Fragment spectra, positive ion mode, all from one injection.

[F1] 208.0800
	184.9720 [218]
	177.0546 [999]
	149.0597 [345]
	145.0495 [548] "C6H9O4+ loss of CH5NO2"
	131.0507 [168]
	129.0183 [250] "C5H5O4+ loss of C2H9NO2"
	127.0391 [245] "C6H7O3+ loss of CH7NO3"
	121.0648 [215]
	97.0284 [210] "C5H5O2+"
	85.0284 [647] "C4H5O2+"
ID: Ion formula probably C7H14NO6+. This spectrum alone may not be enough to confirm it. (p = 0.55). Eluted at 0.4 min.

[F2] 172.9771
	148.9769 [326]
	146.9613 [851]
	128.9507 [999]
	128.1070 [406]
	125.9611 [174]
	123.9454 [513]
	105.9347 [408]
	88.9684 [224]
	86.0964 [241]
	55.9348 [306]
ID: Reads as iron adduct ion (FeC4H7NO3+). (p = 0.96). Eluted at 0.4 min.

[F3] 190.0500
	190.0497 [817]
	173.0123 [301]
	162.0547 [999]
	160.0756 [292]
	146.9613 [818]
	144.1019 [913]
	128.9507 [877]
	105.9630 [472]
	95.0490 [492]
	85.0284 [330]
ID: Ion C10H8NO3+, likely [M+H]+ of C10H7NO3; structure open. Much of the strong signal is not assigned to this ion. Eluted at 0.4 min.

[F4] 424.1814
	228.0945 [135]
	227.0913 [958] "C11H15O5+"
	210.0845 [89]
	209.0808 [561] "C11H13O4+"
	177.0546 [642] "C10H9O3+"
	168.0738 [115]
	167.0702 [999] "C9H11O3+"
	149.0597 [140] "C9H9O2+"
	132.1020 [105]
	85.0284 [100] "C4H5O2+"
ID: [M+NH4]+ of C17H26O11; a weak lead is COc1cc(C(O)C(CO)OC2OC(CO)C(O)C(O)C2O)cc(OC)c1O or something close to it. (p = 0.51). Eluted at 0.4 min.
Ranked candidates for C17H26O11 [M+NH4]+: 15% COc1cc(C(O)C(O)CO)cc(OC)c1OC1OC(CO)C(O)C(O)C1O; 13% COc1cc(C(O)C(CO)OC2OC(CO)C(O)C(O)C2O)cc(OC)c1O; 12% COc1cc(C(OC2OC(CO)C(O)C(O)C2O)C(O)CO)cc(OC)c1O; 3% COc1cc(C(O)C(O)COC2OC(CO)C(O)C(O)C2O)cc(OC)c1O; 57% none of these

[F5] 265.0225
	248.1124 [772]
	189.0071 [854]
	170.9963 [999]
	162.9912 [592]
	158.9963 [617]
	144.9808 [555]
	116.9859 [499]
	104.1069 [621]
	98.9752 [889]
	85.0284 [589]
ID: Reads as calcium adduct ion (CaC7H13O8+). This scan alone may not settle the call. (p = 0.90). Eluted at 0.3 min.

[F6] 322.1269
	322.1275 [339] "C16H20NO6+ precursor"
	192.0766 [999] "C11H12O3+•"
	160.0756 [179] "C10H10NO+"
	144.0827 [45]
	142.0669 [58]
	141.0566 [46]
	123.0455 [41]
	109.0296 [44] "C6H5O2+"
	97.0294 [61] "C5H5O2+"
	85.0284 [79] "C4H5O2+"
ID: Ion C16H20NO6+, likely [M+H]+ of C16H19NO6; structure open. This scan alone may not settle the call. (p = 0.72). Eluted at 0.4 min.

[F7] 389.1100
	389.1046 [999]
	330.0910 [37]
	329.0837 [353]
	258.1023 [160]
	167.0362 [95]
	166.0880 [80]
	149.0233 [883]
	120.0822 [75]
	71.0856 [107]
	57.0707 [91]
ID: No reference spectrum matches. Formula: undetermined. Low-mass fragments fit 71.0856 C5H11+, 57.0707 C4H9+. Eluted at 0.5 min.

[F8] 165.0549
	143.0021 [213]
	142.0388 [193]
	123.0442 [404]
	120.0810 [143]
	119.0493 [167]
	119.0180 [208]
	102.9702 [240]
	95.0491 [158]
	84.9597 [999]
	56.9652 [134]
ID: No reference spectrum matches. Formula: undetermined. Mass differences fit C2H2O to 123.0442, CH2O2 to 119.0493. Eluted at 0.4 min.

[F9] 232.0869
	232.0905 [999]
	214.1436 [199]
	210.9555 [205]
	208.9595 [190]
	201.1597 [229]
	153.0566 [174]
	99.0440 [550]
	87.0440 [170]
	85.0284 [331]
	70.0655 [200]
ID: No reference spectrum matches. Formula: undetermined. Low-mass fragments fit 70.0655 C4H8N+. Often a marker: 70.0655 (proline immonium); isomers are possible. Eluted at 0.4 min.

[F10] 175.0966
	157.0858 [514] "C8H13O3+ loss of H2O"
	146.9613 [766]
	139.0754 [999] "C8H11O2+ loss of 2 H2O"
	135.9454 [412]
	128.9508 [963]
	115.0753 [979] "C6H11O2+ loss of C2H4O2"
	111.0804 [741] "C7H11O+ loss of CH2O2 + H2O"
	99.0440 [500] "C5H7O2+ loss of C3H8O2"
	97.0647 [844] "C6H9O+ loss of C2H6O3"
	85.0284 [682] "C4H5O2+ loss of C4H10O2"
ID: Ion formula probably C8H15O4+. (p = 0.81). Eluted at 0.5 min.

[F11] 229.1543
	229.1544 [999] "C11H21N2O3+ precursor"
	213.0373 [18]
	170.0809 [14] "C8H12NO3+ loss of C3H9N"
	142.0863 [136] "C7H12NO2+ loss of C4H9NO"
	124.0758 [18] "C7H10NO+"
	116.0707 [13] "C5H10NO2+"
	100.0756 [41] "C5H10NO+"
	70.0654 [79] "C4H8N+"
	60.0811 [34] "C3H10N+"
	58.0655 [15] "C3H8N+"
ID: Tentatively Tmap, CC(C(=O)N1CCCC1C(=O)[O-])[N+](C)(C)C (C11H21N2O3, [M]+). Class: Carboxylic acids and derivatives. (p = 0.69). Eluted at 0.3 min.
Ranked candidates for C11H20N2O3 [M]+: 69% Tmap, CC(C(=O)N1CCCC1C(=O)[O-])[N+](C)(C)C; 31% none of these

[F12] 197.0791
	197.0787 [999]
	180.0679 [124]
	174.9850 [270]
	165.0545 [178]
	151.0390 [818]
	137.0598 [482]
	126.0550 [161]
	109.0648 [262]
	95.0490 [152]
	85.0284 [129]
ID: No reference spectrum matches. Formula: undetermined. Low-mass fragments fit 85.0284 C4H5O2+. Eluted at 0.5 min.

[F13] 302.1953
	302.1950 [999] "C15H28NO5+ precursor"
	203.1111 [111]
	202.1074 [846] "C9H16NO4+"
	165.0550 [119] "C9H9O3+"
	162.0758 [237] "C6H12NO4+"
	151.0390 [696] "C8H7O3+"
	147.0441 [151] "C9H7O2+"
	145.0495 [184] "C6H9O4+"
	123.0440 [234] "C7H7O2+"
	102.0914 [142] "C5H12NO+"
ID: Ion formula probably C15H28NO5+. (p = 0.56). Eluted at 0.5 min.
Ranked candidates for C15H27NO5 [M+H]+: 22% CC1(C)CC(O)CC(C)(C)N1CCOC(=O)CCC(=O)O; 8% CC1(C)CC(O)CC(C)(C)N1CCOC(=O)CCOC=O; 70% none of these

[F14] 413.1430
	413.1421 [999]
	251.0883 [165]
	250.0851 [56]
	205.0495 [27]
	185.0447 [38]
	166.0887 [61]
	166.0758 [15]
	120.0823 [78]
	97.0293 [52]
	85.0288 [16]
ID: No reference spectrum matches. Formula: undetermined. Mass differences fit C6H10O5 to 251.0883. Low-mass fragments fit 97.0293 C5H5O2+, 85.0288 C4H5O2+. Eluted at 0.4 min.

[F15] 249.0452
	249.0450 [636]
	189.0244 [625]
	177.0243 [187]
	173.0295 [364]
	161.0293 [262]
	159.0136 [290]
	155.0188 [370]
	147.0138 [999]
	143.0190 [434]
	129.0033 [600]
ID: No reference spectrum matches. Formula candidates: C6H9N4O7+, score 0.13. Mass differences fit C2H4O2 to 189.0244. Eluted at 0.2 min.

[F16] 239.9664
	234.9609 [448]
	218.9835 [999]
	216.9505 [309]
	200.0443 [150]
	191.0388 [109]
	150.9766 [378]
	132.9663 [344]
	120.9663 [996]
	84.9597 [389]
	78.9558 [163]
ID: Reads as inorganic or metal-containing ion. (p = 0.80). Eluted at 0.2 min.

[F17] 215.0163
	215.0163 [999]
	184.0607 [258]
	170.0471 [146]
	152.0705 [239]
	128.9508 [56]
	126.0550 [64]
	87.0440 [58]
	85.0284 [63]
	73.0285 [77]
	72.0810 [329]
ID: Ion formula probably C6H8NaO7+. This scan alone may not settle the call. Eluted at 0.3 min.

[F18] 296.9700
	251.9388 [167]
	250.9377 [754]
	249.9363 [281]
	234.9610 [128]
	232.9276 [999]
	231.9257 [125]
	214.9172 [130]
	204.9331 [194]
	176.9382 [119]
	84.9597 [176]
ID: Reads as inorganic or metal-containing ion. (p = 0.80). Eluted at 0.2 min.

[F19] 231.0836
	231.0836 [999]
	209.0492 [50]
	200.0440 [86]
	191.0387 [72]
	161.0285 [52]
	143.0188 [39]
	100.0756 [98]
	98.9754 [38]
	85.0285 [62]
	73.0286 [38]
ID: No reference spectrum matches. Formula: undetermined. Low-mass fragments fit 73.0286 C3H5O2+. Eluted at 0.3 min.

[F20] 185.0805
	181.9505 [259]
	163.9401 [360]
	153.0547 [287] "C8H9O3+ loss of CH4O"
	141.0547 [999] "C7H9O3+ loss of C2H4O"
	128.9507 [331]
	125.0598 [317] "C7H9O2+ loss of C2H4O2"
	113.0596 [356] "C6H9O2+ loss of C3H4O2"
	95.0491 [338] "C6H7O+ loss of C3H6O3"
	84.9597 [451]
	55.9348 [307]
ID: Ion C9H13O4+, likely [M+H]+ of C9H12O4; structure open. (p = 0.82). Eluted at 0.4 min.

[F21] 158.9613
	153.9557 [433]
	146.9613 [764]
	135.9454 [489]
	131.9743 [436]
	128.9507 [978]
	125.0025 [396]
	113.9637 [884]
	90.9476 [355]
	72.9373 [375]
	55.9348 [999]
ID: Reads as inorganic or metal-containing ion. (p = 0.80). Eluted at 0.4 min.

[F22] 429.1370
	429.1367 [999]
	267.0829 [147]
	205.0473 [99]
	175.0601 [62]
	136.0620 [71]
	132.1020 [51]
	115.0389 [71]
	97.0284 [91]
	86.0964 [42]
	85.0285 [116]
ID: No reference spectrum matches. Formula: undetermined. Mass differences fit C6H10O5 to 267.0829. Low-mass fragments fit 115.0389 C5H7O3+, 86.0964 C5H12N+, 85.0285 C4H5O2+. Often a marker: 86.0964 (leucine or isoleucine immonium); isomers are possible. Eluted at 0.3 min.

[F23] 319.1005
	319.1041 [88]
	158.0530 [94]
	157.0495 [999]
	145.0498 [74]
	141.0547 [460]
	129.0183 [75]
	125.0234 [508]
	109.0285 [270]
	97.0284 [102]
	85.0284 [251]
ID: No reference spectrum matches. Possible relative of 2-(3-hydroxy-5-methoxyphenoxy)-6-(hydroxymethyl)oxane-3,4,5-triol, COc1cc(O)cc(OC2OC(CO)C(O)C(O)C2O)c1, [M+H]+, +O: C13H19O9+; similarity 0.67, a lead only. Formula: undetermined. Mass differences fit C6H10O5 to 157.0495. Low-mass fragments fit 85.0284 C4H5O2+. Eluted at 0.4 min.

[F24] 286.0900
	167.0726 [123]
	124.0393 [588] "C6H6NO2+"
	113.9651 [140]
	113.0608 [150] "C6H9O2+"
	112.0393 [999] "C5H6NO2+"
	104.1078 [162]
	99.0450 [166] "C5H7O2+"
	97.0294 [162] "C5H5O2+"
	85.0292 [165] "C4H5O2+"
	70.0659 [129] "C4H8N+"
ID: Ion formula probably C12H16NO7+. This scan alone may not settle the call. (p = 0.75). Eluted at 0.4 min.

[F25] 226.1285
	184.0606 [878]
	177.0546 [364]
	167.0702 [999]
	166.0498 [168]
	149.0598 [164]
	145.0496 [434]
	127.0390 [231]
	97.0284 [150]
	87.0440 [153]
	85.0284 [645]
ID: Ion C8H20NO6+, likely [M+NH4]+ of C8H16O6; structure open. Much of the strong signal is not assigned to this ion. Eluted at 0.4 min.

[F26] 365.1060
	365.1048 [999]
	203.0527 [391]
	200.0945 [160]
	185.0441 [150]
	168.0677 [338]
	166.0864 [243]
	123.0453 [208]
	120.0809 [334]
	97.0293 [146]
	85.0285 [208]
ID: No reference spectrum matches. Formula: undetermined. Mass differences fit C6H10O5 to 203.0527, C6H12O6 to 185.0441. Low-mass fragments fit 120.0809 C8H10N+, 97.0293 C5H5O2+, 85.0285 C4H5O2+. Often a marker: 120.0809 (phenylalanine immonium); isomers are possible. Eluted at 0.4 min.

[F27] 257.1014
	257.1036 [438] "C12H17O6+ precursor"
	207.0650 [98] "C11H11O4+ loss of CH6O2"
	170.0565 [271] "C8H10O4+•"
	169.0494 [999] "C8H9O4+ loss of C4H8O2"
	167.0702 [456] "C9H11O3+ loss of C3H6O3"
	153.0545 [930] "C8H9O3+"
	126.0549 [169]
	125.0598 [196] "C7H9O2+"
	99.0440 [102] "C5H7O2+"
	85.0284 [108] "C4H5O2+"
ID: Ion formula probably C12H17O6+. (p = 0.56). Eluted at 0.4 min.

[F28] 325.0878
	325.0886 [999] "C13H18NaO8+ precursor"
	193.0803 [94]
	192.0766 [497]
	184.0734 [105] "C9H12O4+•"
	145.0498 [47] "C6H9O4+"
	127.0389 [60] "C6H7O3+"
	123.0438 [61] "C7H7O2+"
	104.1069 [82]
	97.0284 [92] "C5H5O2+"
	85.0285 [129] "C4H5O2+"
ID: Ion formula probably C13H18NaO8+. This scan alone may not settle the call. (p = 0.78). Eluted at 0.4 min.

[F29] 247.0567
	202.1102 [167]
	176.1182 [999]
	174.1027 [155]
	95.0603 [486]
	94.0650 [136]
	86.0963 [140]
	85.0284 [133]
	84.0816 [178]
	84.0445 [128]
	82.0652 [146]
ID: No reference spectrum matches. Formula: undetermined. Low-mass fragments fit 85.0284 C4H5O2+, 84.0445 C4H6NO+. Eluted at 0.3 min.

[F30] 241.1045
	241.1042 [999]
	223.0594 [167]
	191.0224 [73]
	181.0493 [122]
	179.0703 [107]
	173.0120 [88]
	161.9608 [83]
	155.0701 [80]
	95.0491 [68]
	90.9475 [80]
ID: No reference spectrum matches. Formula: undetermined. Eluted at 0.4 min.

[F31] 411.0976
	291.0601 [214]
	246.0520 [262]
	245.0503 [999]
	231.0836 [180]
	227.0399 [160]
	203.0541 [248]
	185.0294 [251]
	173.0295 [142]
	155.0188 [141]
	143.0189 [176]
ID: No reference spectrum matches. Formula candidates: C16H19N4O7S+, score 0.12; C19H20N2NaO5S+, score 0.11. Eluted at 0.3 min.

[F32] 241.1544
	241.1543 [999] "C12H21N2O3+ precursor"
	196.0967 [59] "C10H14NO3+ loss of C2H7N"
	196.0608 [12]
	191.9717 [13]
	161.9609 [14]
	128.1071 [16] "C7H14NO+"
	126.0549 [35] "C6H8NO2+"
	87.0440 [17] "C4H7O2+"
	84.0807 [21] "C5H10N+"
	58.0655 [23] "C3H8N+"
ID: Ion C12H21N2O3+, likely [M+H]+ of C12H20N2O3; structure open. (p = 0.75). Eluted at 0.4 min.

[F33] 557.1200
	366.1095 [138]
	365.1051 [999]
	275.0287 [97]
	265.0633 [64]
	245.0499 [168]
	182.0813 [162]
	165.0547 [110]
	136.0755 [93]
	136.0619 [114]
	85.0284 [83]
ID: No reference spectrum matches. Formula: undetermined. Low-mass fragments fit 85.0284 C4H5O2+. Eluted at 0.3 min.

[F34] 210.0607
	157.0130 [284] "C6H5O5+ loss of 2 H2O + NH3"
	147.0288 [307] "C5H7O5+ loss of CH5NO2"
	136.0394 [281]
	129.0182 [613] "C5H5O4+ loss of CH7NO3"
	127.0390 [209]
	126.0550 [999]
	108.0443 [241]
	97.0284 [238] "C5H5O2+"
	87.0440 [748] "C4H7O2+"
	85.0284 [882] "C4H5O2+"
ID: Ion C6H12NO7+, likely [M+NH4]+ of C6H8O7; structure open. (p = 0.95). Eluted at 0.3 min.
Ranked candidates for C6H8O7 [M+NH4]+: 48% Citric acid, O=C(O)CC(O)(CC(=O)O)C(=O)O; 4% 3,5,6-trihydroxy-4-oxooxane-2-carboxylic acid, O=C1C(O)C(O)OC(C(=O)O)C1O; 4% Glucaro-1,4-lactone, O=C1OC(C(O)C(=O)O)C(O)C1O; 3% 2-(dioxiran-3-ylmethyl)-2-hydroxybutanedioic acid, O=C(O)CC(O)(CC1OO1)C(=O)O; 41% none of these

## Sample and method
Sample origin: Homo sapiens
Instrument: Q Exactive
Preparation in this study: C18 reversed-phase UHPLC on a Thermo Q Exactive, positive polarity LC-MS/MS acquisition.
Method: C18 RP-UHPLC, positive mode, Q Exactive
Material: feces
Project: ONR HumanStudy
MassIVE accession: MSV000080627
